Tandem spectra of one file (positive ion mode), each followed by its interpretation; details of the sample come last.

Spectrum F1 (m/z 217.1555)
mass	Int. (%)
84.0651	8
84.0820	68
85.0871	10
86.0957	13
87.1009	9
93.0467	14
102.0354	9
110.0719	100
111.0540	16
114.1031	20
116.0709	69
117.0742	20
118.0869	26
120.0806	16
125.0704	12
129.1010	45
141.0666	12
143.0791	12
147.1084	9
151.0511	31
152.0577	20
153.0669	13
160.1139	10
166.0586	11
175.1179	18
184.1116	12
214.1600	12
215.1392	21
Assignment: The ion is C10H21N2O3+. A better scan would help confirm this. Eluted at 1.0 min.

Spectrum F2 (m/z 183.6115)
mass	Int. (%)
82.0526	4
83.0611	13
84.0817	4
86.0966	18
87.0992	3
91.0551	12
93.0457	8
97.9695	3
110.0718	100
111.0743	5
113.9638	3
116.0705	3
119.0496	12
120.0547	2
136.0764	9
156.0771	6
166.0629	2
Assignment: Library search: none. No confident formula. Eluted at 1.0 min.

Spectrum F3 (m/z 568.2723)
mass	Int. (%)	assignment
84.0807	7	C5H10N+
110.0710	6	C5H8N3+
127.0871	100	C6H11N2O+
129.1032	7	C6H13N2O+
130.0477	9
143.0863	12	C11H11+
147.0773	19	C5H11N2O3+
152.0631	7
155.0827	66	C7H11N2O2+
156.0817	12	C11H10N+
171.0775	21	C7H11N2O3+
172.0794	7
211.1053	8	C5H15N4O5+
244.1295	100	C10H18N3O4+
245.1310	11
250.1201	30	C12H16N3O3+
268.1287	13
297.1538	11	C8H21N6O6+
301.1608	18
308.1219	6	C9H18N5O7+
387.1846	6
414.1983	42
415.2030	15
445.2386	7
511.2458	26
512.2617	12
550.2591	7
568.2719	30	C24H38N7O9+ precursor
Assignment: C24H38N7O9+; most likely C24H37N7O9 as [M+H]+. No structure assigned. Class: Polypeptides. Eluted at 1.0 min.
Chance of each structure for C24H37N7O9 [M+H]+: NCC(=O)N1CCCC1C(=O)N1CC(O)CC1C(=O)NCC(=O)N1CCCC1C(=O)NC(CCC(N)=O)C(=O)O (in silico) (0.11) | not listed (0.89)

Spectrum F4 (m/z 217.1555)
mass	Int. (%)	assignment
84.0431	17
84.0806	59	C5H10N+ loss of C5H11NO3
84.9615	6
85.0839	7
86.0977	27	C5H12N+ loss of C5H9NO3
87.1008	4
91.0546	6	C7H7+ loss of C3H14N2O3
93.0478	7
96.0467	6
98.0598	5	C5H8NO+ loss of C5H13NO2
103.0543	7	C8H7+ loss of C2H14N2O3
110.0716	43
112.0815	5
116.0714	100	C5H10NO2+ loss of C5H11NO
117.0744	12
118.0857	15
120.0828	5
122.0675	7
125.0729	5
127.0884	4
128.0894	6
129.1015	7
132.1003	8
133.0848	4
142.1078	5
188.1255	5
200.1192	6
209.0990	5
Assignment: C10H21N2O3+; most likely C10H20N2O3 as [M+H]+. No structure assigned. A better scan would help confirm this. Eluted at 1.1 min.
Chance of each structure for C10H20N2O3 [M+H]+: Lys-C4:0, CCCC(=O)NC(CCCCN)C(=O)O (0.11) | not listed (0.89)

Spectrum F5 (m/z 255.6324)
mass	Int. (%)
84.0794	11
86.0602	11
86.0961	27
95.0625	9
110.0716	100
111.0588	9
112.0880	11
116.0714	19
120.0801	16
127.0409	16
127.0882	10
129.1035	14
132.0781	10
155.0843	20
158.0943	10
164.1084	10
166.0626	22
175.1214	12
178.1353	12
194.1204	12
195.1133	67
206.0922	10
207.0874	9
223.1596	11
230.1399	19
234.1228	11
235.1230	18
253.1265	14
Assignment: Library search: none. No confident formula. Eluted at 1.2 min.

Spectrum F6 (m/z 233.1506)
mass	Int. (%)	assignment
82.0546	10
84.0451	53	C4H6NO+ loss of C6H15NO3
84.0809	41	C5H10N+ loss of C5H11NO4
86.0970	100	C5H12N+ loss of C5H9NO4
98.0667	12
102.0529	14
110.0707	31
111.0579	17
116.0680	12
118.0651	11	C8H8N+ loss of C2H13NO4
120.0808	37	C8H10N+ loss of C2H11NO4
123.0314	11	C6H5NO2+•
124.1114	20
126.1312	22
129.1036	18	C6H13N2O+ loss of C4H8O3
132.1041	55
135.0311	16
138.0906	16
141.1390	14	C8H17N2+ loss of C2H4O4
142.1230	15	C8H16NO+ loss of C2H5NO3
152.1398	11
156.0796	23
160.0631	11
164.1187	10
164.9821	12
181.0961	12
185.1029	11
233.1528	10	C10H21N2O4+ precursor
Assignment: C10H21N2O4+; most likely C10H20N2O4 as [M+H]+. No structure assigned. Class: Carboxylic acids and derivatives. Eluted at 1.2 min.

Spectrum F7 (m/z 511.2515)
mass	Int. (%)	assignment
86.0609	5	C4H8NO+
86.0980	4
127.0870	100	C6H11N2O+
128.0908	6
143.0824	3
155.0820	59	C7H11N2O2+
156.0853	8
164.1068	9	C10H14NO+
167.0815	4	C8H11N2O2+
171.0781	10	C7H11N2O3+
187.1082	38	C8H15N2O3+
188.1100	6
228.0990	5	C9H14N3O4+
230.1394	8	C11H20NO4+
244.1289	14
250.1165	9	C7H16N5O5+
268.1277	12
278.1544	6	C19H20NO+
306.1462	4
325.1519	13	C14H21N4O5+ loss of C8H14N2O3
326.1471	3
357.1778	18	C15H25N4O6+ loss of C7H10N2O2
358.1775	4	C19H24N3O4+ loss of C3H11N3O4
408.1800	3
425.2007	4
454.2271	14
455.2244	7	C19H31N6O7+ loss of C3H4O
511.2519	10	C22H35N6O8+ precursor
Assignment: Tentatively CC(NC(=O)C1CCCN1C(=O)CNC(=O)C1CC(O)CN1C(=O)C1CCCN1C(=O)CN)C(=O)O or a related isomer (C22H34N6O8, [M+H]+). Eluted at 1.2 min.
Chance of each structure for C22H34N6O8 [M+H]+: CC(NC(=O)C1CCCN1C(=O)CNC(=O)C1CC(O)CN1C(=O)C1CCCN1C(=O)CN)C(=O)O (0.69) | not listed (0.31)

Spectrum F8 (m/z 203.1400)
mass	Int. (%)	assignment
82.0685	5
83.0626	11
84.0822	16
85.9627	5
86.0969	100	C5H12N+ loss of C4H7NO3
87.0979	5
88.0379	9
93.0664	7	C2H9N2O2+ loss of C7H10O
97.0768	5	C5H9N2+ loss of C4H10O3
99.0185	5	C3H3N2O2+ loss of C6H16O
99.0658	4
101.1196	6
104.0625	5
109.0727	5
110.0692	17
110.9770	8
111.0770	4
114.0383	5
119.0456	5	C3H7N2O3+ loss of C6H12
120.0784	5
126.0651	5
132.1035	16	C6H14NO2+ loss of C3H5NO
137.9450	5
141.9375	6
153.0909	5
156.1040	9
161.0129	5
174.0897	5
Assignment: Tentative composition C9H19N2O3+. Class: Carboxylic acids and derivatives. Eluted at 1.3 min.

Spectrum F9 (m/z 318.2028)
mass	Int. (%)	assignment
84.0443	14	C4H6NO+
84.0809	7	C5H10N+
86.0970	100	C5H12N+
87.0998	8
102.0562	3
110.0713	7	C5H8N3+
116.0316	3
116.0706	3
124.0390	4
127.0893	5
128.1075	5	C7H14NO+ loss of C7H14N2O4
129.1024	7	C6H13N2O+ loss of C8H15NO4
130.0517	8
136.0734	4
143.1186	13	C7H15N2O+ loss of C7H13NO4
148.0615	3
153.1002	3
157.1336	3
171.1114	6
173.1286	23	C8H17N2O2+ loss of C6H11NO3
183.1140	5	C9H15N2O2+ loss of C5H13NO3
185.1657	19	C10H21N2O+ loss of C4H7NO4
187.0694	3
201.1250	4	C9H17N2O3+ loss of C5H11NO2
215.1401	24	C10H19N2O3+ loss of C4H9NO2
216.1431	4
219.1326	3
255.1368	3
Assignment: C14H28N3O5+; most likely C14H27N3O5 as [M+H]+. No structure assigned. Eluted at 1.3 min.
Chance of each structure for C14H27N3O5 [M+H]+: Val-Leu-Ser, CC(C)CC(NC(=O)C(N)C(C)C)C(=O)NC(CO)C(=O)O (0.07) | Leu-Ser-Val, CC(C)CC(N)C(=O)NC(CO)C(=O)NC(C(=O)O)C(C)C (0.04) | Ser-Leu-Val, CC(C)CC(NC(=O)C(N)CO)C(=O)NC(C(=O)O)C(C)C (0.04) | Val-Ile-Ser, CCC(C)C(NC(=O)C(N)C(C)C)C(=O)NC(CO)C(=O)O (0.03) | not listed (0.82)

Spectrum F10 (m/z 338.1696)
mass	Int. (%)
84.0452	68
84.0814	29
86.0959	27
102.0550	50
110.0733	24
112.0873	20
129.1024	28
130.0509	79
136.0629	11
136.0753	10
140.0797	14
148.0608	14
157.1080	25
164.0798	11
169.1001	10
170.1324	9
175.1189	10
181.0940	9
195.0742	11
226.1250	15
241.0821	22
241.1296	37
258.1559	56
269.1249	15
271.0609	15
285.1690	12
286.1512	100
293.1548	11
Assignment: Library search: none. No confident formula. Small ions: 130.0509 C5H8NO3+, 102.0550 C4H8NO2+, 86.0959 C5H12N+, 84.0814 C5H10N+, 84.0452 C4H6NO+. Eluted at 1.3 min.

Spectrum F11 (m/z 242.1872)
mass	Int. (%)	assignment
84.0432	8
84.0811	60	C5H10N+ loss of C7H14N2O2
86.0972	44	C5H12N+ loss of C7H12N2O2
96.0797	27
108.0794	8
110.0697	24
113.1082	33	C6H13N2+ loss of C6H11NO2
120.0797	10
122.0725	9	C6H8N3+ loss of C6H16O2
126.0810	8
129.1012	21
130.1015	9
141.1027	96	C7H13N2O+ loss of C5H11NO
143.9982	9
152.1431	38	C10H18N+ loss of C2H6N2O2
154.0764	15
154.1393	8
169.0968	11
169.1783	9
181.0995	13
194.0927	8
197.1646	45	C11H21N2O+ loss of CH3NO
212.1142	8
225.1627	100
226.1612	23
228.1421	10
240.0983	12
242.1911	11
Assignment: The ion is C12H24N3O2+. A better scan would help confirm this. Eluted at 1.3 min.
Chance of each structure for C12H23N3O2 [M+H]+: 3-(4-aminobutyl)-6-(2-methylpropyl)piperazine-2,5-dione, CC(C)CC1NC(=O)C(CCCCN)NC1=O (0.12) | not listed (0.88)

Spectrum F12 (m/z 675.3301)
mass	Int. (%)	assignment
112.0906	4
152.0569	4
155.0795	5
189.0879	5	C7H13N2O4+
201.0870	7	C8H13N2O4+
229.1194	4
235.1126	6	C17H15O+
241.1340	25	C15H17N2O+
243.1339	7
252.1001	4
258.1474	4
259.0960	9
269.1244	6
283.1440	4
328.1316	4
384.2274	4
400.1485	5
483.2589	5
510.0949	4
517.7432	6
528.2783	4
529.2808	8
530.2534	5
546.2897	4	C22H40N7O9+ loss of C5H7NO3
598.2119	4
658.3001	16
660.3132	5	C26H44N8O12+•
675.3326	100	C27H47N8O12+ precursor
Assignment: C27H47N8O12+; most likely C27H46N8O12 as [M+H]+. No structure assigned. A better scan would help confirm this. Eluted at 1.4 min.
Chance of each structure for C27H46N8O12 [M+H]+: CC(C)CC(NC(=O)C(CCC(=O)O)NC(=O)C(N)CCCN=C(N)N)C(=O)NC(CCC(=O)O)C(=O)NC(CCC(=O)O)C(=O)O (0.12) | CCC(C)C(NC(=O)C(CCC(=O)O)NC(=O)C(N)CCCNC(=N)N)C(=O)NC(CCC(=O)O)C(=O)NC(CCC(=O)O)C(=O)O (in silico) (0.03) | not listed (0.85)

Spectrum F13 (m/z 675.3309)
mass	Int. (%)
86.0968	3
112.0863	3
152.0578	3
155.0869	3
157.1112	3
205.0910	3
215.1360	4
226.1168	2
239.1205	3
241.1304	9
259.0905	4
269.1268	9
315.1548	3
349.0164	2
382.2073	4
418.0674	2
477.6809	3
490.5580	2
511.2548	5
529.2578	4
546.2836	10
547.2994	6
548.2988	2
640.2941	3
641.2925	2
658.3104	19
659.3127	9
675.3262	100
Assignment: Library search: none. No confident formula. Losses from the precursor: H2O + NH3 to 640.2941. Small ions: 155.0869 C12H11+, 86.0968 C5H12N+. Eluted at 1.4 min.

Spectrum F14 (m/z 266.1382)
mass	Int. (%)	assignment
81.0339	6	C5H5O+ loss of C9H15NO3
84.0445	7	C4H6NO+ loss of C10H14O3
84.0816	25	C5H10N+ loss of C9H10O4
86.0984	12
98.0610	5	C5H8NO+ loss of C9H12O3
102.0558	6	C4H8NO2+ loss of C10H12O2
103.0574	4
105.0698	100	C8H9+ loss of C6H11NO4
106.0723	7
107.0508	7
110.0723	44
112.0402	5	C5H6NO2+ loss of C9H14O2
113.0707	4
120.0836	6
127.0442	5
134.0957	17
136.0601	5	C4H10NO4+ loss of C10H10
140.0085	4
140.0811	6
156.0760	4
159.1100	5
174.0988	4
175.1177	4
191.1310	5
211.1575	4
248.1288	6	C14H18NO3+ loss of H2O
251.0700	4
266.1382	12	C14H20NO4+ precursor
Assignment: Tentative composition C14H20NO4+. Eluted at 1.5 min.

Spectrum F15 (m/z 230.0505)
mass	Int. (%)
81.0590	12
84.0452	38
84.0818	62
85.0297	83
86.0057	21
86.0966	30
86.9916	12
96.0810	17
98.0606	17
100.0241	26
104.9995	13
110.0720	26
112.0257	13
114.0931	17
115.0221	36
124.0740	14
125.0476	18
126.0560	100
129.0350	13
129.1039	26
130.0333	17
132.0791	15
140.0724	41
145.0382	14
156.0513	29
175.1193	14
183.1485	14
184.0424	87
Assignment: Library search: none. No confident formula. Losses from the precursor: C2H2O3 to 156.0513. Small ions: 126.0560 C6H8NO2+, 98.0606 C5H8NO+, 85.0297 C4H5O2+, 84.0818 C5H10N+, 84.0452 C4H6NO+. Eluted at 1.5 min.

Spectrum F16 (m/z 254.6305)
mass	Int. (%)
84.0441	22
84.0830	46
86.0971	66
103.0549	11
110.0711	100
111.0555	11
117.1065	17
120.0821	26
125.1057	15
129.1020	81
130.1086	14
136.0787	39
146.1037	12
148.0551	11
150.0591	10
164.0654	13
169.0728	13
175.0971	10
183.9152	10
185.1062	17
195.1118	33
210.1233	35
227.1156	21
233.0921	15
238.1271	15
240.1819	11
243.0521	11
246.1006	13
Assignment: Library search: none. No confident formula. Eluted at 1.5 min.

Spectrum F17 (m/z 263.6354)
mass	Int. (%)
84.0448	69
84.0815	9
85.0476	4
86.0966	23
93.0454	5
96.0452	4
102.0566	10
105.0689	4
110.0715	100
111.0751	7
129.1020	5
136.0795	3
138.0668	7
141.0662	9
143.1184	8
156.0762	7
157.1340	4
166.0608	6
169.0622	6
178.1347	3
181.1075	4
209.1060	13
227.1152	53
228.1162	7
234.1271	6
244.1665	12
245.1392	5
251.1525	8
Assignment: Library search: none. No confident formula. Eluted at 1.5 min.

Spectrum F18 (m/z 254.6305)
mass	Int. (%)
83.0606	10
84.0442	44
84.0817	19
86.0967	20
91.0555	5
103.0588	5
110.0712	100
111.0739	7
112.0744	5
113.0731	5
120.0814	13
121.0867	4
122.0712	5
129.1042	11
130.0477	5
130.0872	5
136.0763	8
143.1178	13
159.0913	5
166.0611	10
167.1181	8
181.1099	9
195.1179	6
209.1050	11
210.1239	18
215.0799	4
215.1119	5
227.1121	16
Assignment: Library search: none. No confident formula. Eluted at 1.5 min.

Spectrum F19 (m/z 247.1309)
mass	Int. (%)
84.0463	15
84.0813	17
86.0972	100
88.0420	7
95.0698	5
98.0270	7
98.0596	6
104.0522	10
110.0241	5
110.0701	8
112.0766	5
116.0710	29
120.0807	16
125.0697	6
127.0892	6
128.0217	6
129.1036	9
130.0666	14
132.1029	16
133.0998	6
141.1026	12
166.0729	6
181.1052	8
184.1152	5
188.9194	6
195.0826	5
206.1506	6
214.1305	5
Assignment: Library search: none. No confident formula. Small ions: 132.1029 C6H14NO2+, 129.1036 C6H13N2O+, 116.0710 C5H10NO2+, 112.0766 C6H10NO+, 86.0972 C5H12N+, 84.0813 C5H10N+. Eluted at 1.6 min.

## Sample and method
Organism: Flavonifractor plautii
MS platform: maXis
Study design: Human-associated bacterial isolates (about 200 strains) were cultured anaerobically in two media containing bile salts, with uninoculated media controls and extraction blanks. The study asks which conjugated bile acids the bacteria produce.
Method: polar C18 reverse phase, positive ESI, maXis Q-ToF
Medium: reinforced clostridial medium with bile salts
Material: bacterial culture
Extract: methanol
Strain: Clostridium orbiscindens CC43_001K
Time: 72 h anaerobic incubation
Title: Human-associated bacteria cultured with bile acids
